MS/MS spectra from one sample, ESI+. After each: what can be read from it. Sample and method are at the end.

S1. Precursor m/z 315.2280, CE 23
109.0631 100 (C7H9O+) | 109.0991 10 | 123.0790 8 (C8H11O+) | 145.0977 5 | 159.1160 5 (C12H15+) | 177.1260 5 (C12H17O+) | 315.2279 9 (C21H31O2+ precursor)
-> [M+H]+ of C21H30O2; best candidate, uncertain: progesterone, CC(=O)C1CCC2C3CCC4=CC(=O)CCC4(C)C3CCC12C. Likely class: Steroids and steroid derivatives. (p = 0.58). RT 6.8 min.
Structure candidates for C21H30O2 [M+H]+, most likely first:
  progesterone, CC(=O)C1CCC2C3CCC4=CC(=O)CCC4(C)C3CCC12C, p=0.58
  C=C1CCC(O)CC1=CC=C1CCCC2(C)C(C(C)=O)CCC12, p=0.08
  CC(=O)C1CCC2C1CCC1(C)C2CCC2=CC(=O)CCC21C, p=0.07
  CC(C)C12CCC3C(CCC4=CC(=O)CCC43C)C1CCC2=O, p=0.04
  not listed, p=0.23

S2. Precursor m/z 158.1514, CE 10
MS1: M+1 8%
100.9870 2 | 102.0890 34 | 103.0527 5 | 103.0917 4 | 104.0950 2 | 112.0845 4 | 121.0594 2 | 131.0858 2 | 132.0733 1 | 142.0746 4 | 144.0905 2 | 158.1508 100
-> Mass differences fit C4H8 to 102.0890. No confident formula. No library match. RT 6.5 min.

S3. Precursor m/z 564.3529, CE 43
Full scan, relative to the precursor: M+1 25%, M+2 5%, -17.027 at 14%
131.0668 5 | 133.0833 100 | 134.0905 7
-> Best ion formula, uncertain: C24H54NO13+. This scan alone may not settle the call. Much of the strong signal is not assigned to this ion. RT 7.0 min.

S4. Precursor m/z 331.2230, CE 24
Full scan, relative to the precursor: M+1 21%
107.0836 5 (C8H11+) | 109.0632 100 (C7H9O+) | 119.0818 7 | 123.0772 15 | 129.0649 5 | 133.0982 4 | 145.1067 10 | 147.1133 10 | 157.0970 7 | 161.0977 5 | 171.1153 12 (C13H15+) | 173.1278 7 | 175.0116 8 | 177.1256 10 (C12H17O+) | 185.1270 5 | 187.1472 6 (C14H19+) | 197.1282 4 | 199.1426 8 | 203.1300 5 | 217.1560 6 (C15H21O+) | 269.1786 6 | 271.2002 10 | 295.2080 6 | 313.2132 16 (C21H29O2+ (loss of H2O)) | 331.2213 15 (C21H31O3+ precursor)
-> Likely hydroxyprogesterone, CC(=O)C1(O)CCC2C3CCC4=CC(=O)CCC4(C)C3CCC21C or a close isomer (C21H30O3, [M+H]+). Likely class: Steroids and steroid derivatives. This scan alone may not settle the call. (p = 0.75). RT 6.7 min.
Structure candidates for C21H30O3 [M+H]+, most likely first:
  hydroxyprogesterone, CC(=O)C1(O)CCC2C3CCC4=CC(=O)CCC4(C)C3CCC21C, p=0.40
  16alpha-hydroxyprogesterone, CC(=O)C1C(O)CC2C3CCC4=CC(=O)CCC4(C)C3CCC21C, p=0.11
  21-hydroxyprogesterone64-85-7, CC12CCC(=O)C=C1CCC1C2CCC2(C)C(C(=O)CO)CCC12, p=0.08
  CC12CCC(=O)C=C1CCC1C2CCC2(C)C1CCC21OC1(C)O, p=0.06
  CC(=O)C1CCC2(O)C3CCC4=CC(=O)CCC4(C)C3CCC12C, p=0.05
  not listed, p=0.30

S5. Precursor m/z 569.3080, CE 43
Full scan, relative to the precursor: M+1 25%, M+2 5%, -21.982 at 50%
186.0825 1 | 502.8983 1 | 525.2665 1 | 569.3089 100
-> Best ion formula, uncertain: C24H50NaO13+. This ion alone may not settle the call. RT 7.0 min.

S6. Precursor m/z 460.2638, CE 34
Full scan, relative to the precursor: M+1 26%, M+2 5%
107.0838 33 (C8H11+) | 112.0441 5 | 119.0839 100 (C9H11+) | 133.0638 7 (C9H9O+) | 134.0620 4 | 135.0801 14 (C9H11O+) | 136.0816 12 | 271.1989 5 | 410.1805 7
-> The ion is C26H38NO6+. This scan alone may not settle the call. (p = 0.93). RT 7.1 min.

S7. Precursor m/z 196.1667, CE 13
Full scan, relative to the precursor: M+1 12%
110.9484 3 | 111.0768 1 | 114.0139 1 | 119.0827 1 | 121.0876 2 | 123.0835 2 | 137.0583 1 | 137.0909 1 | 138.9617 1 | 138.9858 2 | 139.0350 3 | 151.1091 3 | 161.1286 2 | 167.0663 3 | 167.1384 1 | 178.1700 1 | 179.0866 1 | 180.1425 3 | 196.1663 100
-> Mass differences fit H2O + NH3 to 161.1286, C2H7N to 151.1091. No confident formula. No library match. RT 6.6 min.

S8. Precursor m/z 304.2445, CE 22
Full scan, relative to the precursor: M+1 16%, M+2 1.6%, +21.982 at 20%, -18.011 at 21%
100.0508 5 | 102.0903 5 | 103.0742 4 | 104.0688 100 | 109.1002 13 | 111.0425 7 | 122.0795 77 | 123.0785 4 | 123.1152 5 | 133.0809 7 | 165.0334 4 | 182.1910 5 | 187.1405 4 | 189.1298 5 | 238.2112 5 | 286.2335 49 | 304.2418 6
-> Mass differences fit H2O to 286.2335. No confident formula. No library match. RT 6.6 min.

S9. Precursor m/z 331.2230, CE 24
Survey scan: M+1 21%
107.0844 10 (C8H11+) | 109.0635 100 (C7H9O+) | 109.1003 5 (C8H13+) | 111.0803 6 (C7H11O+) | 119.0822 7 | 121.0626 5 | 121.0978 10 | 123.0766 13 | 131.0816 6 | 135.1142 6 | 137.0954 4 (C9H13O+) | 145.0983 11 | 147.1151 10 (C11H15+) | 149.0946 6 (C10H13O+) | 155.0819 9 | 157.0983 6 | 159.1155 15 (C12H15+) | 163.1073 7 | 169.0982 5 | 171.1128 6 | 173.1297 10 | 175.1104 7 (C12H15O+) | 177.1257 4 (C12H17O+) | 185.1298 6 | 187.1452 5 | 199.1462 11 (C15H19+) | 213.1613 10 (C16H21+) | 229.1531 5 | 253.1924 8 (C19H25+ (loss of C2H6O3)) | 254.1941 4 | 255.1698 5 | 269.1837 5 | 271.2010 17 | 295.2004 17 | 313.2143 13 (C21H29O2+ (loss of H2O)) | 331.2206 29 (C21H31O3+ precursor)
-> [M+H]+ of C21H30O3; best candidate, uncertain: hydroxyprogesterone, CC(=O)C1(O)CCC2C3CCC4=CC(=O)CCC4(C)C3CCC21C. Likely class: Steroids and steroid derivatives. (p = 0.55). RT 6.5 min.
Structure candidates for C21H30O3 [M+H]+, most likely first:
  hydroxyprogesterone, CC(=O)C1(O)CCC2C3CCC4=CC(=O)CCC4(C)C3CCC21C, p=0.55
  16alpha-hydroxyprogesterone, CC(=O)C1C(O)CC2C3CCC4=CC(=O)CCC4(C)C3CCC21C, p=0.11
  CC(=O)C1CCC2(O)C3CCC4=CC(=O)CCC4(C)C3CCC12C, p=0.05
  CC(=O)C1(O)CC(C)C2C3CCC4=CC(=O)CCC4C3CCC21C, p=0.05
  15beta-Hydroxyprogesterone, CC(=O)C1CC(O)C2C3CCC4=CC(=O)CCC4(C)C3CCC12C, p=0.03
  not listed, p=0.21

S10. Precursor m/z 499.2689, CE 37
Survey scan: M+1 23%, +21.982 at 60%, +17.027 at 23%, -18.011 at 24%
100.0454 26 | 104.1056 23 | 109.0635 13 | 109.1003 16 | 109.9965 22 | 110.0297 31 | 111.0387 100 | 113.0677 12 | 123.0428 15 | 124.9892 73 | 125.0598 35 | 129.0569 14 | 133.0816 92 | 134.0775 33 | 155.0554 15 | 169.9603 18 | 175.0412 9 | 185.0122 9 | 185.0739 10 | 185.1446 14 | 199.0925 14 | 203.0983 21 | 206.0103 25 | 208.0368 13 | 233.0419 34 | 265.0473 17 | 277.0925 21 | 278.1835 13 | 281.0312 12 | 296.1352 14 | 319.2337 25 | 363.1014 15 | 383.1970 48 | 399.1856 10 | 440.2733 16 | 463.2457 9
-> Low-mass fragments fit 109.1003 C8H13+, 104.1056 C5H14NO+. No confident formula. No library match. RT 6.9 min.

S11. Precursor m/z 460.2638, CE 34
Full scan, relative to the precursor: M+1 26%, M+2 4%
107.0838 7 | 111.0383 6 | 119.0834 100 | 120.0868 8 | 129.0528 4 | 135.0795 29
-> Best ion formula, uncertain: C26H38NO6+. This scan alone may not settle the call. Much of the strong signal is not assigned to this ion. RT 6.9 min.

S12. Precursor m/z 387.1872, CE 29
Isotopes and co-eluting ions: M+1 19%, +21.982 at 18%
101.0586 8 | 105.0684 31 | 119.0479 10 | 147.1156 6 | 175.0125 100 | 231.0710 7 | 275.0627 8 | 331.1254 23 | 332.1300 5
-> Mass differences fit C4H8 to 331.1254. Low-mass fragments fit 147.1156 C11H15+, 105.0684 C8H9+. No confident formula. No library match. RT 6.7 min.

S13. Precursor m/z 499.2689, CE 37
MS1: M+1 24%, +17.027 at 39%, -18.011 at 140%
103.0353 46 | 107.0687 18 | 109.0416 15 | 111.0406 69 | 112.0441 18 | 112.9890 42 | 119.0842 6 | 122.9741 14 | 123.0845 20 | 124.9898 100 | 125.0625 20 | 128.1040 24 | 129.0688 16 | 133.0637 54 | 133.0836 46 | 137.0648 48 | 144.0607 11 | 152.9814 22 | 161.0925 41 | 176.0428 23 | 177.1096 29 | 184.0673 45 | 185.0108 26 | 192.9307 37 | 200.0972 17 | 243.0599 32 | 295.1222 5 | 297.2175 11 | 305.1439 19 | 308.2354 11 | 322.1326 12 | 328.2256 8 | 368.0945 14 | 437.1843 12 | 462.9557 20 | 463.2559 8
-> Low-mass fragments fit 129.0688 C10H9+, 119.0842 C9H11+, 107.0687 C4H11O3+. No confident formula. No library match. RT 6.7 min.

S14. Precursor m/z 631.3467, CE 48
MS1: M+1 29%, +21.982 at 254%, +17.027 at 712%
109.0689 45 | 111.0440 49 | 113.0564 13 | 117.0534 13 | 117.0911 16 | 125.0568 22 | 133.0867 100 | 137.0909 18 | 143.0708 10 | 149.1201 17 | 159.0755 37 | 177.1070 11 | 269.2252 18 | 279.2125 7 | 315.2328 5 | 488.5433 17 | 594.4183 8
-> Low-mass fragments fit 117.0534 C5H9O3+, 111.0440 C6H7O2+. No confident formula. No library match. RT 7.0 min.

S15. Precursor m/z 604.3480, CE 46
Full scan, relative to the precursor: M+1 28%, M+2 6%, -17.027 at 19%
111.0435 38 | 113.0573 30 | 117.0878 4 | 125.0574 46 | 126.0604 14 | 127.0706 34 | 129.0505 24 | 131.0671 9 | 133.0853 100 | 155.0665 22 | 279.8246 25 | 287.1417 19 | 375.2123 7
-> Low-mass fragments fit 133.0853 C6H13O3+, 111.0435 C6H7O2+. No confident formula. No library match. RT 6.8 min.

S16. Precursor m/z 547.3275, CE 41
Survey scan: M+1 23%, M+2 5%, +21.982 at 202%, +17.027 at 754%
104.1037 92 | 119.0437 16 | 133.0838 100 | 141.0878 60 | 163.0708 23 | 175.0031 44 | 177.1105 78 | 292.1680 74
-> Best ion formula, uncertain: C24H51O13+. This ion alone may not settle the call. Much of the strong signal is not assigned to this ion. RT 7.0 min.

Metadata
Species: Homo sapiens
Instrument: Agilent 6550 QTOF
Sample: method: RPLC positive mode; material: follicular fluid; fertility status: Control; sample source: Follicular fluid
Data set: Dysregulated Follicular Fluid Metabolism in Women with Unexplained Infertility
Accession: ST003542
